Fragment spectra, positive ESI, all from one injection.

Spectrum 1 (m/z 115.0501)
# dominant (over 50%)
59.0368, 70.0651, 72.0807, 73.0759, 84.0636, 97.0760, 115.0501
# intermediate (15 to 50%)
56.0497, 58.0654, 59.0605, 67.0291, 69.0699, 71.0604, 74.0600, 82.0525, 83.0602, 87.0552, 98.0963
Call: Tentative composition C4H7N2O2+. This spectrum alone may not be enough to confirm it. It comes off at 709 s.

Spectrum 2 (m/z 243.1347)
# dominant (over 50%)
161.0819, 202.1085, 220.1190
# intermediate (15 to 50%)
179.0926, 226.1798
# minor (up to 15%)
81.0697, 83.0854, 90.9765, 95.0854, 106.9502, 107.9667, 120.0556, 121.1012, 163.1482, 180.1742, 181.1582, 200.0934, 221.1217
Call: Composition C12H15N6+; not identified further. Another ion of the same compound would help confirm this. It comes off at 719 s.

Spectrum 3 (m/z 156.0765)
# dominant (over 50%)
110.0712 [C5H8N3+]
# intermediate (15 to 50%)
58.0653 [C3H8N+], 69.0447 [C3H5N2+], 98.0474, 114.0913, 139.0745 [C6H9N3O+•]
# minor (up to 15%)
72.0807 [C4H10N+], 97.0759 [C5H9N2+], 98.0963, 109.0759, 111.0916, 112.0867 [C5H10N3+], 113.0709 [C5H9N2O+], 113.1072, 114.0165, 114.0662 [C4H8N3O+], 114.1025, 156.0784 [C6H10N3O2+ (precursor)]
Call: [M+H]+ of C6H9N3O2; best candidate, uncertain: histidine, NC(Cc1c[nH]cn1)C(=O)O. Estimated probability 0.56. It comes off at 721 s.
Structure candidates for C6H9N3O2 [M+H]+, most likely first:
  histidine, NC(Cc1c[nH]cn1)C(=O)O (56%)
  none of these (44%)

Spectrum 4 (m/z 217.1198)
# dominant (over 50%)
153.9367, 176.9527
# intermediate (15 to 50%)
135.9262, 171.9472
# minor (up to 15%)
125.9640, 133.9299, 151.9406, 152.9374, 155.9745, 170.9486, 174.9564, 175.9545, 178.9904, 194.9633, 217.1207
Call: Tentative composition C10H13N6+. A better scan would help confirm this. Some main peaks are unassigned, so the spectrum may be mixed. It comes off at 729 s.

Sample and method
Source given for the study: built environment
Acquired on: Q Exactive
Method: C18 positive ESI Q Exactive Plus
Extract: 50% ethanol
Surface location: floor_addIfOfficeOrLab
Material: metal surface swab
Setting: teaching building
Title: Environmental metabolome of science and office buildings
